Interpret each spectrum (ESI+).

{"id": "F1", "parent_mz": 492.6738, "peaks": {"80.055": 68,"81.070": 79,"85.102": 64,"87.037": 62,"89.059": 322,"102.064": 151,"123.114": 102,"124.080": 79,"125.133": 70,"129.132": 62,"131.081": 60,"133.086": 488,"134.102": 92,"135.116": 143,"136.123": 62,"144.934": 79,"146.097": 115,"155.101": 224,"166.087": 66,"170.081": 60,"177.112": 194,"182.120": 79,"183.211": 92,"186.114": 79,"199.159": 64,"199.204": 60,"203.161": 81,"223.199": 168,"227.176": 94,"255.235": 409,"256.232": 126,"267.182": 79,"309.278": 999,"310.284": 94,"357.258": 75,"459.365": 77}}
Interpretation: By mass alone: 146.097 C10H12N+, 135.116 C10H15+, 133.086 C6H13O3+, 131.081 C5H11N2O2+, 89.059 C4H9O2+, 85.102 C6H13+, 81.070 C6H9+. Often a marker: 133.086 (polyethylene glycol unit), 89.059 (polyethylene glycol unit); isomers are possible. Formula: undetermined. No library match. RT 7.4 min.

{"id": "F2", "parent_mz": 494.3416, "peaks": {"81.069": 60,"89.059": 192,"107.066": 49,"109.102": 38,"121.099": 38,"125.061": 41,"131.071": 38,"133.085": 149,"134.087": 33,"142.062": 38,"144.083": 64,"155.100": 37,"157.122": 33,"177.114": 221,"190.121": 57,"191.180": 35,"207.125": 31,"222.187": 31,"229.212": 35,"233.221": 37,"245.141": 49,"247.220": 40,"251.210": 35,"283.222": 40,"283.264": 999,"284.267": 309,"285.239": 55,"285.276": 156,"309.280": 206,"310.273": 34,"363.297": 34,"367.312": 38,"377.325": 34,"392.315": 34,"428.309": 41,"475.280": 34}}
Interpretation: Tentative composition C26H49NNaO6+. This scan alone may not settle the call. RT 7.5 min.
Assigned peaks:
309.280: C20H37O2+ (C6H12NNaO4 lost)
283.264: C18H35O2+
190.121: C12H16NO+
81.069: C6H9+

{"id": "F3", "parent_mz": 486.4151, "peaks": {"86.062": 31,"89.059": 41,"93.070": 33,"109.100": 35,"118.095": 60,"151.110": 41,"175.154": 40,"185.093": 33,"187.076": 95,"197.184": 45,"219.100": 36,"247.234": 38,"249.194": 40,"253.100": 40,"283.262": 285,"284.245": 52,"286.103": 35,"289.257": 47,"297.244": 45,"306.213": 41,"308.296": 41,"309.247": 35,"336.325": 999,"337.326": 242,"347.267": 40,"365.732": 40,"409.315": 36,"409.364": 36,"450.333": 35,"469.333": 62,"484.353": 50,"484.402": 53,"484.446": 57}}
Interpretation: Tentative composition C28H56NO5+. RT 7.5 min.
Assigned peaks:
336.325: C22H42NO+ (C6H14O4 lost)
308.296: C20H38NO+ (C8H18O4 lost)
283.262: C18H35O2+

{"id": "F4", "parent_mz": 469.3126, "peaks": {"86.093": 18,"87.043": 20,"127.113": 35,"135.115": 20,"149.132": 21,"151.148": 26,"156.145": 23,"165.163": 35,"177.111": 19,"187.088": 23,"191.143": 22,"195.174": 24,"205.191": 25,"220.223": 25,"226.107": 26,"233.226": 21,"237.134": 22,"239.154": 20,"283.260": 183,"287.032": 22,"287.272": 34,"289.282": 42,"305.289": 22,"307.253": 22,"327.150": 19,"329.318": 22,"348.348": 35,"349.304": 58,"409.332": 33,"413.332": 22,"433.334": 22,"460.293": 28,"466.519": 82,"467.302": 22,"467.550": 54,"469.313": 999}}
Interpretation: Tentative composition C24H46NaO7+. Another ion of the same compound would help confirm this. RT 7.5 min.

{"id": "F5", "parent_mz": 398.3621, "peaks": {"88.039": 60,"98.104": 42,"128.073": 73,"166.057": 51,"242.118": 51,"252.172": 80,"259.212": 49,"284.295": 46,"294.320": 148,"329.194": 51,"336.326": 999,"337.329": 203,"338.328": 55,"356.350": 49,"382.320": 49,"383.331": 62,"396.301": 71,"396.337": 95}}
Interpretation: Tentative composition C24H48NO3+. RT 7.5 min.
Assigned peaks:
356.350: C22H46NO2+ (C2H2O lost)
336.326: C22H42NO+ (C2H6O2 lost)
284.295: C18H38NO+ (C6H10O2 lost)
88.039: C3H6NO2+

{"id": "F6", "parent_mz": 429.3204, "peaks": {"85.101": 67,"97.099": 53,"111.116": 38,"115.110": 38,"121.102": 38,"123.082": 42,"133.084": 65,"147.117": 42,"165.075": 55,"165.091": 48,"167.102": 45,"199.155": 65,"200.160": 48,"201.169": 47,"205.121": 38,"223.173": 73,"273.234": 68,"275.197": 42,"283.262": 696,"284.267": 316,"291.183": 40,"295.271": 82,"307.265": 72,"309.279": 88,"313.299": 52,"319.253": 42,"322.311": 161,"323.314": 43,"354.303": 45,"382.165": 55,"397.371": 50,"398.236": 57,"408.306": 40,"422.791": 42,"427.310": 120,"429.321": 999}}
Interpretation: Tentative composition C24H45O6+. RT 7.5 min.

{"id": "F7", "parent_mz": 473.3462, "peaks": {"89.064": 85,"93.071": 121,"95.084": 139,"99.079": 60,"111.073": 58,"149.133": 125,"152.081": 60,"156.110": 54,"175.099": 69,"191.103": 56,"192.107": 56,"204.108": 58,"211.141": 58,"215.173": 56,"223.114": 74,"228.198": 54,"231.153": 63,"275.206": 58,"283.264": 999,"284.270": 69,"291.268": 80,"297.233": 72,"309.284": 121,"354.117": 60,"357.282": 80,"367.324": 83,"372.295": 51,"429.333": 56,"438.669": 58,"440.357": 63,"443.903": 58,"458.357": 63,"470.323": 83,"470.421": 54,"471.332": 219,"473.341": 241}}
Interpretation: Tentative composition C26H49O7+. RT 7.5 min.
Assigned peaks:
473.341: C26H49O7+ (precursor)
291.268: C20H35O+ (C6H14O6 lost)
283.264: C18H35O2+ (C8H14O5 lost)

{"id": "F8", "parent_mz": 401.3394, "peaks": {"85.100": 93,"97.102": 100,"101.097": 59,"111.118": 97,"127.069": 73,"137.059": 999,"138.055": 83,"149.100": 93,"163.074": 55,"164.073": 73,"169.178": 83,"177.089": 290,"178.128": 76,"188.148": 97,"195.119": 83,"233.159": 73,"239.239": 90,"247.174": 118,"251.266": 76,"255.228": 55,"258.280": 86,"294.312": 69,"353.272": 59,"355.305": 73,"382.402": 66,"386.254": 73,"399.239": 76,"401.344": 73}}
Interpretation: C27H45O2+; most likely C27H44O2 as [M+H]+. No structure assigned. This scan alone may not settle the call. RT 7.6 min.
Ranked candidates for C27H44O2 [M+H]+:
2,8-dimethyl-2-(4,8,12-trimethyltridecyl)chromen-6-ol, Cc1cc(O)cc2c1OC(C)(CCCC(C)CCCC(C)CCCC(C)C)C=C2, p=0.13
CC(=CCCC1(C)CCc2cc(O)cc(C)c2O1)CCCC(C)CCCC(C)C, p=0.07
CC(=CCCC(C)CCCC1(C)CCc2cc(O)cc(C)c2O1)CCCC(C)C, p=0.06
CC(C)=CCCC(C)CCCC(C)CCCC1(C)CCc2cc(O)cc(C)c2O1, p=0.05
none of these, p=0.69
Assigned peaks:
401.344: C27H45O2+ (precursor)
163.074: C10H11O2+
137.059: C8H9O2+

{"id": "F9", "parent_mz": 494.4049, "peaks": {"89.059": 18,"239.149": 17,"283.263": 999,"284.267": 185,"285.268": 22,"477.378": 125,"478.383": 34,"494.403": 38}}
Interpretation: Ion formula C26H56NO7+; adduct and structure open. Much of the strong signal is not assigned to this ion. RT 7.6 min.

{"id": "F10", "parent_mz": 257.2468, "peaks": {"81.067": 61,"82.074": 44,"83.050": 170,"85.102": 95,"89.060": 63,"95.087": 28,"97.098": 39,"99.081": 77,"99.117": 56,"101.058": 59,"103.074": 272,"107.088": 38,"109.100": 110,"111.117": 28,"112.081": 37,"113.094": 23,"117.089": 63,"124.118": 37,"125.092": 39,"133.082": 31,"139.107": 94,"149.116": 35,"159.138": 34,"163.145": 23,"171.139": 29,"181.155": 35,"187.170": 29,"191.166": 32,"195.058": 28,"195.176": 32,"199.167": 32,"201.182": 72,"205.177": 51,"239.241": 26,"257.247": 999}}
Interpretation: Ion formula C16H33O2+; adduct and structure open. RT 7.6 min.

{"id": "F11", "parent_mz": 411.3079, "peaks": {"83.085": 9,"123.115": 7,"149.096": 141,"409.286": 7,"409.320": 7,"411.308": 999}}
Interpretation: C22H44NaO5+; most likely C22H44O5 as [M+Na]+. No structure assigned. Another ion of the same compound would help confirm this. RT 7.6 min.
Assigned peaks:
411.308: C22H44NaO5+ (precursor)
149.096: C10H13O+
83.085: C6H11+

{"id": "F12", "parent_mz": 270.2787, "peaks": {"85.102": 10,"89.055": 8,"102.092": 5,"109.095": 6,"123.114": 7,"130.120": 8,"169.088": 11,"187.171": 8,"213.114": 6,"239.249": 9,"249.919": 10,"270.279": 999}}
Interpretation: Ion formula C17H36NO+; adduct and structure open. This scan alone may not settle the call. RT 7.6 min.

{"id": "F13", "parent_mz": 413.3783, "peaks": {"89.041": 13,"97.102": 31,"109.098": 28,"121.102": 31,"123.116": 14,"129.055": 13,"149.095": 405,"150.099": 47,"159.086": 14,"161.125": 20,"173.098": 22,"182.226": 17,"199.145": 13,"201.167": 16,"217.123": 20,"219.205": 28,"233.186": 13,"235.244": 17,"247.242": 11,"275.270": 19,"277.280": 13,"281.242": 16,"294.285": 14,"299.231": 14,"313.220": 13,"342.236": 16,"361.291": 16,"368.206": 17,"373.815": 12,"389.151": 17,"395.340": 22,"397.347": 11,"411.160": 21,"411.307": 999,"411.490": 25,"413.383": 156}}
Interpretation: Ion formula C29H49O+; adduct and structure open. This scan alone may not settle the call. Much of the strong signal is not assigned to this ion. RT 7.6 min.

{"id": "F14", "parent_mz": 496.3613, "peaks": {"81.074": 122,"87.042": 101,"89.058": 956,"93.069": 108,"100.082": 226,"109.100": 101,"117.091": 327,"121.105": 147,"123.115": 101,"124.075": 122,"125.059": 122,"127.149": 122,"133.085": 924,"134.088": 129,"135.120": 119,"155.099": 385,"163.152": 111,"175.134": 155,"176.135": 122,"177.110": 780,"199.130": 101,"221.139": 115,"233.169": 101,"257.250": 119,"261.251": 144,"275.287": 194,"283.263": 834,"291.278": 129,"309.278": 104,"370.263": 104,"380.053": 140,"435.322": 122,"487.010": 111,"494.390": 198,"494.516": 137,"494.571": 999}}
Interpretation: Tentative composition C28H50NO6+. This scan alone may not settle the call. RT 7.6 min.

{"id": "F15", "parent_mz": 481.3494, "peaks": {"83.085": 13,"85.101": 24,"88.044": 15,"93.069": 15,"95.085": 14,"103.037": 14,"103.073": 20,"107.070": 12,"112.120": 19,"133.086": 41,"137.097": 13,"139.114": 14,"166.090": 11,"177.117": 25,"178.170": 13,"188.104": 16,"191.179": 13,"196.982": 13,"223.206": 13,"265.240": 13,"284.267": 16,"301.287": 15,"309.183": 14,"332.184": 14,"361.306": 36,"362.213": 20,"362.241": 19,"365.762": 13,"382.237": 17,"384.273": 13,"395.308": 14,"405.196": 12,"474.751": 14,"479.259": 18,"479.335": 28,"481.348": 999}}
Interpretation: Tentative composition C26H50NaO6+. Another ion of the same compound would help confirm this. RT 7.7 min.

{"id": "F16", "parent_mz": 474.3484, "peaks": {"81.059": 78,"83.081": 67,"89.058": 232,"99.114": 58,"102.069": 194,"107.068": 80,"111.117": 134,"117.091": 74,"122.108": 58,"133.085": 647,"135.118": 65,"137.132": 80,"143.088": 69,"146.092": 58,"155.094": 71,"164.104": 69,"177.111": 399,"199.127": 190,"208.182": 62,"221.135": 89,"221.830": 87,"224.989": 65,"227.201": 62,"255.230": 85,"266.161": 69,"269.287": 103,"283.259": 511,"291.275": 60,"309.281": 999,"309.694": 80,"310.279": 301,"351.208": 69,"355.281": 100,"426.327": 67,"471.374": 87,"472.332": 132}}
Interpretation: By mass alone: 146.092 C5H12N3O2+, 137.132 C10H17+, 117.091 C6H13O2+, 111.117 C8H15+. Formula: undetermined. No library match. RT 7.7 min.

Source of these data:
Species: Homo sapiens
MS platform: maXis impact HD
Material: stool (fecal swab)
Extract: 90% ethanol-water
Method: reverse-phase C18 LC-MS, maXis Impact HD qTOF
Project: American Gut Phase 1 - Metabolomics
Repository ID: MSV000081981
